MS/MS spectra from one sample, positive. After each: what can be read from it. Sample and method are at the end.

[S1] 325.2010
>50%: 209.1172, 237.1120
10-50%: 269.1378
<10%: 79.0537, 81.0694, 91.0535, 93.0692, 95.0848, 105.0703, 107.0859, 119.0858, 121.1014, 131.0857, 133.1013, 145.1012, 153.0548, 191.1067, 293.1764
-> Likely formula C18H28O5 ([M+H]+, ion C18H29O5+). Retention 10.1 min.
Fragment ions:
  79.0537 = C6H7+
  81.0694 = C6H9+
  91.0535 = C7H7+
  93.0692 = C7H9+
  95.0848 = C7H11+
  105.0703 = C8H9+
  107.0859 = C8H11+
  119.0858 = C9H11+
  153.0548 = C8H9O3+
  191.1067 = C12H15O2+
  209.1172 = C12H17O3+
  237.1120 = C13H17O4+ (loss of C5H12O)
  269.1378 = C14H21O5+ (loss of C4H8)

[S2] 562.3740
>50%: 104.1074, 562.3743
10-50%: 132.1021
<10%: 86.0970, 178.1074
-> Tentatively LDGCC 22:6, CCC=CCC=CCC=CCC=CCC=CCC=CCCC(=O)OCC(O)COC(OCC[N+](C)(C)C)C(=O)[O-] or a related isomer (C32H51NO7, [M+H]+). Retention 10.1 min.
Ranked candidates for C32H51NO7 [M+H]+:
  LDGCC 22:6, CCC=CCC=CCC=CCC=CCC=CCC=CCCC(=O)OCC(O)COC(OCC[N+](C)(C)C)C(=O)[O-] 67%
  CCC=CCC=CCC=CCC=CCC=CCC=CCCC(=O)OC(CO)COC(OCC[N+](C)(C)C)C(=O)[O-] (in silico) 3%
  other 30%
Fragment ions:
  86.0970 = C5H12N+
  104.1074 = C5H14NO+
  132.1021 = C6H14NO2+
  178.1074 = C7H16NO4+
  562.3743 = C32H52NO7+ precursor

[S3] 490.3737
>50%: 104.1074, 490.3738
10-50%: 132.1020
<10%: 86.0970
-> Likely LDGCC 16:0, CCCCCCCCCCCCCCCC(=O)OCC(O)COC(OCC[N+](C)(C)C)C(=O)[O-] or a close isomer (C26H51NO7, [M+H]+). Retention 10.4 min.
Ranked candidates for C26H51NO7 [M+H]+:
  LDGCC 16:0, CCCCCCCCCCCCCCCC(=O)OCC(O)COC(OCC[N+](C)(C)C)C(=O)[O-] 84%
  other 16%
Fragment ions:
  104.1074 = C5H14NO+
  132.1020 = C6H14NO2+
  490.3738 = C26H52NO7+ precursor

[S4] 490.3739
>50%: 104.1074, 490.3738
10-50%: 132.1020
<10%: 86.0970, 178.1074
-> Likely LDGCC 16:0, CCCCCCCCCCCCCCCC(=O)OCC(O)COC(OCC[N+](C)(C)C)C(=O)[O-] or a close isomer (C26H51NO7, [M+H]+). Retention 10.3 min.
Ranked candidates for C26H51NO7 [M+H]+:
  LDGCC 16:0, CCCCCCCCCCCCCCCC(=O)OCC(O)COC(OCC[N+](C)(C)C)C(=O)[O-] 84%
  other 16%
Fragment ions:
  104.1074 = C5H14NO+
  132.1020 = C6H14NO2+
  178.1074 = C7H16NO4+
  490.3738 = C26H52NO7+ precursor

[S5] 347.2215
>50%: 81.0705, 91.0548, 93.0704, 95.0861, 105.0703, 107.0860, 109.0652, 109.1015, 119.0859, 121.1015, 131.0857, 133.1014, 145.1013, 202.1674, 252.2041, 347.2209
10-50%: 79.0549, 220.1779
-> Likely formula C21H30O4 ([M+H]+, ion C21H31O4+). Retention 10.2 min.
Ranked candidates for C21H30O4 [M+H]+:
  Corticosterone, CC12CCC(=O)C=C1CCC1C2C(O)CC2(C)C(C(=O)CO)CCC12 12%
  COC1OCC2(CCc3ccoc3)C(C)CC(O)C13C(C)=CCCC23 4%
  other 84%
Fragment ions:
  79.0549 = C6H7+
  81.0705 = C6H9+
  91.0548 = C7H7+
  93.0704 = C7H9+
  95.0861 = C7H11+
  105.0703 = C8H9+
  107.0860 = C8H11+
  109.0652 = C7H9O+
  109.1015 = C8H13+
  119.0859 = C9H11+
  347.2209 = C21H31O4+ precursor

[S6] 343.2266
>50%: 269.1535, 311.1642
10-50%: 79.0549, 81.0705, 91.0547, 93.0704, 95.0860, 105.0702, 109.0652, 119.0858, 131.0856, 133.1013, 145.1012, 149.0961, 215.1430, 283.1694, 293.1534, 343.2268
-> The ion is C22H31O3+. Retention 10.5 min.
Fragment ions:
  79.0549 = C6H7+
  81.0705 = C6H9+
  91.0547 = C7H7+
  93.0704 = C7H9+
  95.0860 = C7H11+
  105.0702 = C8H9+
  109.0652 = C7H9O+
  119.0858 = C9H11+
  149.0961 = C10H13O+
  215.1430 = C15H19O+
  269.1535 = C18H21O2+ (loss of C4H10O)
  283.1694 = C19H23O2+ (loss of C3H8O)
  343.2268 = C22H31O3+ precursor

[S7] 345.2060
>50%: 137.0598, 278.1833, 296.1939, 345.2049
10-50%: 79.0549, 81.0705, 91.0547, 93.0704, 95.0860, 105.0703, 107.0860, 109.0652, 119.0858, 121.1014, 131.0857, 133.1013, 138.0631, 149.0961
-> The ion is C21H29O4+. Retention 10.1 min.
Fragment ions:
  79.0549 = C6H7+
  81.0705 = C6H9+
  91.0547 = C7H7+
  93.0704 = C7H9+
  95.0860 = C7H11+
  105.0703 = C8H9+
  107.0860 = C8H11+
  109.0652 = C7H9O+
  119.0858 = C9H11+
  137.0598 = C8H9O2+
  149.0961 = C10H13O+
  345.2049 = C21H29O4+ precursor

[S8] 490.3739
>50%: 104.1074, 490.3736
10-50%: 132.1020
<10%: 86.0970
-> Likely LDGCC 16:0, CCCCCCCCCCCCCCCC(=O)OCC(O)COC(OCC[N+](C)(C)C)C(=O)[O-] or a close isomer (C26H51NO7, [M+H]+). Retention 10.5 min.
Ranked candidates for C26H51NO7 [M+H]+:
  LDGCC 16:0, CCCCCCCCCCCCCCCC(=O)OCC(O)COC(OCC[N+](C)(C)C)C(=O)[O-] 84%
  other 16%
Fragment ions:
  104.1074 = C5H14NO+
  132.1020 = C6H14NO2+
  490.3736 = C26H52NO7+ precursor

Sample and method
Source given for the study: environmental samples
Acquired on: Q Exactive
Extract: PPL solid-phase extraction
Method: positive mode
Material: seawater dissolved organic matter
Data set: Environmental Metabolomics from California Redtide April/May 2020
Keywords: DOM, Environmental Metabolomics, Red Tide, Bloom
MassIVE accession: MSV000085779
